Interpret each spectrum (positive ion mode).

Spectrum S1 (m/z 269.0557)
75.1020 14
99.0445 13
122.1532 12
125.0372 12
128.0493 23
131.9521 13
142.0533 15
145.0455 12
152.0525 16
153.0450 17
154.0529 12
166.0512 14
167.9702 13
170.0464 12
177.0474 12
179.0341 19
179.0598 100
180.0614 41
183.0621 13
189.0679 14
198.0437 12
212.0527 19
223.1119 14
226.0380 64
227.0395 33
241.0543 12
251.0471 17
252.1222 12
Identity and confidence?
Tentatively Phenazine-1,6-dicarboxylic acid, O=C(O)c1cccc2nc3c(C(=O)O)cccc3nc12 or a related isomer (C14H8N2O4, [M+H]+). Elutes at 4.3 min.

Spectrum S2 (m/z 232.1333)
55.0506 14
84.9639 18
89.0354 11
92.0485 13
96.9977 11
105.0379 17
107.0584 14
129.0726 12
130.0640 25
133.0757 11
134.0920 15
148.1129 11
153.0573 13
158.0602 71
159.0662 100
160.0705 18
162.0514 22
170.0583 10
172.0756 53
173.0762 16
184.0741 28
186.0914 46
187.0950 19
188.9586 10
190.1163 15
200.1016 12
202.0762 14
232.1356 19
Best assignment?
Likely formula C14H17NO2 ([M+H]+, ion C14H18NO2+). Elutes at 4.7 min.
Assigned peaks: 186.0914: C12H12NO+ (C2H6O lost); 172.0756: C11H10NO+ (C3H8O lost); 170.0583: C11H8NO+ (C3H10O lost); 158.0602: C10H8NO+ (C4H10O lost); 148.1129: C10H14N+ (C4H4O2 lost); 130.0640: C9H8N+; 92.0485: C6H6N+

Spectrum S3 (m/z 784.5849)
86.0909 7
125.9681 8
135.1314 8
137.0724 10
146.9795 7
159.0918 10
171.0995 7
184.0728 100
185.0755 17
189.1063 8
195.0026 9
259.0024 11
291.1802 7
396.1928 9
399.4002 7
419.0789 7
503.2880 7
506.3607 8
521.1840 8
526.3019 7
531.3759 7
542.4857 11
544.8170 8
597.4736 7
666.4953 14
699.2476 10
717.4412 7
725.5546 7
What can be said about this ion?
Likely the lipid PC 36:3 (C44H82NO8P, [M+H]+). Elutes at 7.2 min.
Assigned peaks: 531.3759: C29H56O6P+; 506.3607: C26H53NO6P+; 399.4002: C29H51+; 171.0995: C9H15O3+

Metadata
Species named by the depositors: Homo sapiens
Acquired on: maXis
Preparation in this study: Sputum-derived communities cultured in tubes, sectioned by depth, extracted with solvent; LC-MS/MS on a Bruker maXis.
Sample: material: sputum culture section
Title: 3D WinCF Tubes
